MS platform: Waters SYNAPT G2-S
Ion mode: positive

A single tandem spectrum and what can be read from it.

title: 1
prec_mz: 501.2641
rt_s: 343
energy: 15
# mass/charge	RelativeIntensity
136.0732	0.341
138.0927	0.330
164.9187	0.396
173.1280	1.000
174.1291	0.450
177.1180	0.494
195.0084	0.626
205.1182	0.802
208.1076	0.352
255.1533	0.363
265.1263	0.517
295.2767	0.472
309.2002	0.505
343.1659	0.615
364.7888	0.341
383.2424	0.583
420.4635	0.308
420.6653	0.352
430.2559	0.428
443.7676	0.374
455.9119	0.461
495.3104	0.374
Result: Unassigned.
